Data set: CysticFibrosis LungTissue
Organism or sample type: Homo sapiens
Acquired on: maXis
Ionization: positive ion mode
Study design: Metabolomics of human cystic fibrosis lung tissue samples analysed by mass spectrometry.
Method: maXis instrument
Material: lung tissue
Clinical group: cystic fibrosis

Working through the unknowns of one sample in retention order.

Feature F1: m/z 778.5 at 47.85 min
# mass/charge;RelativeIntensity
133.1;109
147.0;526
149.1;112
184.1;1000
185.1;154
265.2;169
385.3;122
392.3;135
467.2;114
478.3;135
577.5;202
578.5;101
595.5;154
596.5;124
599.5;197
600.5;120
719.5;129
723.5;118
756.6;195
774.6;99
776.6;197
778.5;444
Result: Probably PC 36:6, C44H76NO8P, as [M+H]+.

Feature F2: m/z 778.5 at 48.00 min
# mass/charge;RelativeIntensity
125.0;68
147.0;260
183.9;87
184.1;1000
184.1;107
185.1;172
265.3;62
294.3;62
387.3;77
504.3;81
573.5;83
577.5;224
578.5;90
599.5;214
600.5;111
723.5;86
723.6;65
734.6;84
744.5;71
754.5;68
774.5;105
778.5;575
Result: C44H77NO8P+; most likely C44H76NO8P as [M+H]+. No structure assigned. Class: Glycerophospholipids.

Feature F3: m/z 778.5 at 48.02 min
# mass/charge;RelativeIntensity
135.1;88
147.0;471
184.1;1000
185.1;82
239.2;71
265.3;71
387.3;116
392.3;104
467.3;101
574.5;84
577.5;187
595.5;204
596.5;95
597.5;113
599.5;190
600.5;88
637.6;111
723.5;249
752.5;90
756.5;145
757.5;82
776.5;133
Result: Probably PC 36:6, C44H76NO8P, as [M+H]+.

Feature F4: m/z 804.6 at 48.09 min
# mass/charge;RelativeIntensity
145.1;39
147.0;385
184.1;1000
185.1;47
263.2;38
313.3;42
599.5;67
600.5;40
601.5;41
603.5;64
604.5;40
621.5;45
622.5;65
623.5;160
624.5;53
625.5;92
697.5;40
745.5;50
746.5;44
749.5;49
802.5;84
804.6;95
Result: C46H79NO8P+; most likely C46H78NO8P as [M+H]+. No structure assigned. Class: Glycerophospholipids. This scan alone may not settle the call.

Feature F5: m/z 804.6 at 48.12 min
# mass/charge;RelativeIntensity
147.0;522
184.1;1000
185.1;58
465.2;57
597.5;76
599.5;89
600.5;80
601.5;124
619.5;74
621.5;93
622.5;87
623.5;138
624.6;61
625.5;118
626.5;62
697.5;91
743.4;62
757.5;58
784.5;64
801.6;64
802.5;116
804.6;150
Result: C46H79NO8P+; most likely C46H78NO8P as [M+H]+. No structure assigned. Class: Glycerophospholipids.

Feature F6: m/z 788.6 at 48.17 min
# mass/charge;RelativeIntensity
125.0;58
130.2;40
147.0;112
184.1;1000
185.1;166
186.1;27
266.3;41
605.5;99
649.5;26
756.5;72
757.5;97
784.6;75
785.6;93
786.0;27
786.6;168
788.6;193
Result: C44H87NO8P+; most likely C44H86NO8P as [M+H]+. No structure assigned. Class: Glycerophospholipids.

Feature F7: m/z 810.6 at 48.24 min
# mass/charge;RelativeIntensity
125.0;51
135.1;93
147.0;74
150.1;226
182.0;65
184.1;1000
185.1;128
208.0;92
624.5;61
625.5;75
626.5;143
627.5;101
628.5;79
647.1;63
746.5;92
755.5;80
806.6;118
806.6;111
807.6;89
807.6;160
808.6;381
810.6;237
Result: Probably PC 38:4, C46H84NO8P, as [M+H]+.

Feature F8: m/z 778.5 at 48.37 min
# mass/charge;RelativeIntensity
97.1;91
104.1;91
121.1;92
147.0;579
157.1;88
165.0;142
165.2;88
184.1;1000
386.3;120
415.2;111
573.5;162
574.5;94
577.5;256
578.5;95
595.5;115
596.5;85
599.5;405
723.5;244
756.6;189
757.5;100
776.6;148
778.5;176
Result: C44H77NO8P+; most likely C44H76NO8P as [M+H]+. No structure assigned.

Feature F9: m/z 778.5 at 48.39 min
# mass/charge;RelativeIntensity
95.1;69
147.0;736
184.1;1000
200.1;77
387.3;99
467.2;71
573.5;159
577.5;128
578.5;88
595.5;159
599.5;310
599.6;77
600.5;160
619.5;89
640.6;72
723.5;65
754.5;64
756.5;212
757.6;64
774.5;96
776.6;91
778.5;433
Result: C44H77NO8P+; most likely C44H76NO8P as [M+H]+. No structure assigned. Class: Glycerophospholipids.

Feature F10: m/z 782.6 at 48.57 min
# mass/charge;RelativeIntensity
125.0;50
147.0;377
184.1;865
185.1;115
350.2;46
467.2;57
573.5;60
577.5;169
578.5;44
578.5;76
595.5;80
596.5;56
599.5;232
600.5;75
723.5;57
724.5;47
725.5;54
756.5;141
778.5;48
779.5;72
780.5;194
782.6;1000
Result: C44H81NO8P+; most likely C44H80NO8P as [M+H]+. No structure assigned. Class: Glycerophospholipids.

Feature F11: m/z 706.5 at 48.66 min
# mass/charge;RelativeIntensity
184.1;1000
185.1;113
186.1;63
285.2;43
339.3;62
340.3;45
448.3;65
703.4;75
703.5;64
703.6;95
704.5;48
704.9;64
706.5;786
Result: Probably PC 30:0, C38H76NO8P, as [M+H]+.

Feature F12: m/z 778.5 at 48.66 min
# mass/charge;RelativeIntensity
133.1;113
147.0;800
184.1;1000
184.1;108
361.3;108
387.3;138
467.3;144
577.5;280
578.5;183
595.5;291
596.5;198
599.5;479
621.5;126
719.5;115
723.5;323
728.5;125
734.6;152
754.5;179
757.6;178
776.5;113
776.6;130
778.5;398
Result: C44H77NO8P+; most likely C44H76NO8P as [M+H]+. No structure assigned.

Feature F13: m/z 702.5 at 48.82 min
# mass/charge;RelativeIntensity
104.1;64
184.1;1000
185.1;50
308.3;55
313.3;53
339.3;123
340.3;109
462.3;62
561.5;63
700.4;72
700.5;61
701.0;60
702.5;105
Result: Tentative composition C39H77NO7P+. Class: Glycerophospholipids.

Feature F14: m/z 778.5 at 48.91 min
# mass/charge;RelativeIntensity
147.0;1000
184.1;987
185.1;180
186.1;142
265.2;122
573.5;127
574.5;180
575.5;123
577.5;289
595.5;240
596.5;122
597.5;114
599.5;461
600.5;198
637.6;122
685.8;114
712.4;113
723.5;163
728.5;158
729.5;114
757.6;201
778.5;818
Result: Tentative composition C44H77NO8P+.

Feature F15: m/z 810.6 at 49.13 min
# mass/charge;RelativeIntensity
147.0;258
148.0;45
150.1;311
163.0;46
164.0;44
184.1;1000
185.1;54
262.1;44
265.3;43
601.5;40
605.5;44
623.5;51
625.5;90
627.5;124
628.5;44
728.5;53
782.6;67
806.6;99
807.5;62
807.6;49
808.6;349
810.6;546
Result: Probably PC 38:4, C46H84NO8P, as [M+H]+.

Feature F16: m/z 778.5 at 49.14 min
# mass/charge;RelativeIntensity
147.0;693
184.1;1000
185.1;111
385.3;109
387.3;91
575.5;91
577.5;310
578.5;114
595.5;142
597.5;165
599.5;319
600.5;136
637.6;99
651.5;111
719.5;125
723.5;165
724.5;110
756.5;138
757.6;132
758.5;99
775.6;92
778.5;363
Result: Probably PC 36:6, C44H76NO8P, as [M+H]+.

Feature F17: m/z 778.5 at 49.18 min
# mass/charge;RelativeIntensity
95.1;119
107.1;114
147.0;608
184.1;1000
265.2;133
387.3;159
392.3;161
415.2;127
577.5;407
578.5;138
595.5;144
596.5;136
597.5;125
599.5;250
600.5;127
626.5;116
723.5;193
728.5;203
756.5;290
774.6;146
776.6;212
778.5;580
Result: A weak lead: PC 36:6, C44H76NO8P, [M+H]+.

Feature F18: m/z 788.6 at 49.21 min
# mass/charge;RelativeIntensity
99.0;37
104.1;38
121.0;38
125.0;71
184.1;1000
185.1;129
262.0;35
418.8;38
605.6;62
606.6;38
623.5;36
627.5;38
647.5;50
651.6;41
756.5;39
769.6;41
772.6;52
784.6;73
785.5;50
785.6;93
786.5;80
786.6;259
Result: C44H87NO8P+; most likely C44H86NO8P as [M+H]+. No structure assigned. Class: Glycerophospholipids.

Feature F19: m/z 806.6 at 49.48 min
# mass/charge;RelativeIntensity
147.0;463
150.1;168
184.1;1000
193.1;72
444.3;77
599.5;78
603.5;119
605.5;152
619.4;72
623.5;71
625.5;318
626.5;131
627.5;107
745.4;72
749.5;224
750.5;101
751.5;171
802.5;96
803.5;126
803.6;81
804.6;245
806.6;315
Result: C46H81NO8P+; most likely C46H80NO8P as [M+H]+. No structure assigned. Class: Glycerophospholipids.

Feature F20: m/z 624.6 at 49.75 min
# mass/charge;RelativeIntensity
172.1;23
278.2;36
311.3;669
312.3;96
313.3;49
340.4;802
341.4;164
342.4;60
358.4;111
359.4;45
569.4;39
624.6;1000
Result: [M+H]+ of C40H81NO3; a weak lead is 2-[2-hydroxyethyl(octadecyl)amino]ethyl octadecanoate, CCCCCCCCCCCCCCCCCCN(CCO)CCOC(=O)CCCCCCCCCCCCCCCCC or something close to it. Class: Fatty Acyls.
Possible structures for C40H81NO3 [M+H]+ (probability): 0.69 2-[2-hydroxyethyl(octadecyl)amino]ethyl octadecanoate, CCCCCCCCCCCCCCCCCCN(CCO)CCOC(=O)CCCCCCCCCCCCCCCCC; 0.31 none of these

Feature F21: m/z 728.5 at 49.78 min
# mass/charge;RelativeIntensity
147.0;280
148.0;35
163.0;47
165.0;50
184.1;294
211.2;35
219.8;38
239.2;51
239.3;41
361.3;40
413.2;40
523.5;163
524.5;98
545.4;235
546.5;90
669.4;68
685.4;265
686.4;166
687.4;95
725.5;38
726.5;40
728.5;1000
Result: Tentative composition C38H76NNaO8P+. This ion alone may not settle the call.

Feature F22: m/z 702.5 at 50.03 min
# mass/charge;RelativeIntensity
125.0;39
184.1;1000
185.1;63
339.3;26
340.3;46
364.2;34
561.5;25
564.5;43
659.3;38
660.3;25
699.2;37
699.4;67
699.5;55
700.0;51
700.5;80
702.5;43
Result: Tentative composition C39H77NO7P+.
